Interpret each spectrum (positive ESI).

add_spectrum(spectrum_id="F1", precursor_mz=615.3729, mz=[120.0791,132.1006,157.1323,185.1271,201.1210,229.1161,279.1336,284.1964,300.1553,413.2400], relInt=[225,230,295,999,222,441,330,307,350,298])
Not annotated. Retention time: 209 s.

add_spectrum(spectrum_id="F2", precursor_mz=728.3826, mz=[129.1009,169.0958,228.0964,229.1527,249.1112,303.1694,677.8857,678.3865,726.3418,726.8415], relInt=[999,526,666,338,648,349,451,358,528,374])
Unassigned. Retention time: 212 s.

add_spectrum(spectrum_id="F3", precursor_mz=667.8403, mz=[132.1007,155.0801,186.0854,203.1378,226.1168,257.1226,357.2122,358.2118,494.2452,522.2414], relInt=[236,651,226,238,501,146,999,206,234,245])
No annotation. Retention time: 214 s.

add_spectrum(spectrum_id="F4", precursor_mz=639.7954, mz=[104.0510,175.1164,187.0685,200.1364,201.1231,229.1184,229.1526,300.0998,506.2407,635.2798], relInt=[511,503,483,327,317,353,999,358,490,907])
No confident match or formula. Retention time: 218 s.

add_spectrum(spectrum_id="F5", precursor_mz=834.4600, mz=[199.1062,213.1582,227.1012,295.1625,340.1855,521.2583,522.2629,622.3064,653.3862,834.4583], relInt=[140,155,546,149,451,999,369,232,152,350], label=["C9H15N2O3+","C11H21N2O2+","","","","","","C29H44N5O10+","","C40H64N7O12+ precursor"])
Ion formula probably C40H64N7O12+. Estimated probability 0.65. Retention time: 221 s.

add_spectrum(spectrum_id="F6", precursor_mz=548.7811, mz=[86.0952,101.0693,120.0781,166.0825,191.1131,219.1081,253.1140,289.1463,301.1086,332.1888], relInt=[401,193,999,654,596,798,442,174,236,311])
Small ions: 101.0693 C4H9N2O+, 86.0952 C5H12N+. Commonly read as 86.0952 (leucine or isoleucine immonium), though other structures fit. Retention time: 244 s.

add_spectrum(spectrum_id="F7", precursor_mz=415.3155, mz=[145.0969,147.1154,159.1134,199.1459,213.1601,215.1751,227.1741,255.2070,397.3051,398.3091], relInt=[266,260,227,184,309,173,266,220,999,347], label=["","C11H15+","","C15H19+","C16H21+","","","C19H27+","C27H41O2+",""])
[M+H-2H2O]+ of C27H46O5; probably trihydroxycholestanoic acid, CC(CCCC(C)C1CCC2C3C(O)CC4CC(O)CCC4(C)C3CC(O)C12C)C(=O)O or a near isomer. Likely class: Steroids and steroid derivatives. Estimated probability 0.84. Retention time: 314 s.
Chance of each structure for C27H46O5 [M+H-2H2O]+: trihydroxycholestanoic acid, CC(CCCC(C)C1CCC2C3C(O)CC4CC(O)CCC4(C)C3CC(O)C12C)C(=O)O, p=0.21 | CC(CCCC(C)C1CC(O)C2C3C(O)CC4CC(O)CCC4(C)C3CCC12C)C(=O)O, p=0.06 | CCC1C(O)C2C(CC(O)C3(C)C(C(C)CC(C)C(=O)O)CCC23)C2(C)CCC(O)CC12, p=0.04 | something else, p=0.69

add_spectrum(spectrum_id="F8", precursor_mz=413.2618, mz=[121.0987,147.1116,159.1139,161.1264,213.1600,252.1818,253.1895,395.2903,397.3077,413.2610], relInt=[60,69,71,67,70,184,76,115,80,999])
Ion formula probably C24H38NaO4+. This scan alone may not settle the call. Estimated probability 0.69. Retention time: 341 s.
Chance of each structure for C24H38O4 [M+Na]+: CCC=CC=CC=CCCCCCCCCC1(C)CC2(C)OC(=O)CC2OO1, p=0.12 | Aculeatin e, CCCCCCCCCCCC1CC(O)CC2(CCC3(C=CC(=O)C=C3)O2)O1, p=0.07 | something else, p=0.81

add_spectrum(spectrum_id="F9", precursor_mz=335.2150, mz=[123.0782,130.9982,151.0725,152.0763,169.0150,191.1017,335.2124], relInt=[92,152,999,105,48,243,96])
Candidate ion formulas, none certain: C15H31N2O6+, score 0.21. Retention time: 354 s.

add_spectrum(spectrum_id="F10", precursor_mz=413.3440, mz=[70.0659,116.0671,130.0938,158.0901,175.1141,354.2973,355.3009,377.2777,396.3148,413.3433], relInt=[61,148,65,474,335,222,117,74,156,999], label=["C4H8N+","","","C6H12N3O2+","","C21H40NO3+","C19H39N4O2+","","C22H42N3O3+","C22H45N4O3+ precursor"])
Tentatively C16:0 N-Acyl Arginine, CCCCCCCCCCCCCCCC(=O)NC(CCCN=C(N)N)C(=O)O or a related isomer (C22H44N4O3, [M+H]+). Likely class: Carboxylic acids and derivatives. Estimated probability 0.69. Retention time: 380 s.
Chance of each structure for C22H44N4O3 [M+H]+: C16:0 N-Acyl Arginine, CCCCCCCCCCCCCCCC(=O)NC(CCCN=C(N)N)C(=O)O, p=0.69 | something else, p=0.31

add_spectrum(spectrum_id="F11", precursor_mz=329.2649, mz=[81.0696,95.0844,97.1007,107.0834,109.0995,121.0980,135.1151,149.1292,219.2075,237.2168], relInt=[358,395,431,323,339,999,862,333,469,663], label=["C6H9+","C7H11+","C7H13+","C8H11+","C8H13+","","C10H15+","","C16H27+","C16H29O+"])
The ion is C19H37O4+. Likely class: Glycerolipids. Estimated probability 1.00. Retention time: 445 s.

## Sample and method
Source: Mus musculus
Acquired on: impact
Sample: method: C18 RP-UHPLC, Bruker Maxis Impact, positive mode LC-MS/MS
Keywords: GNPS, Metabolomics, mus musculus
Repository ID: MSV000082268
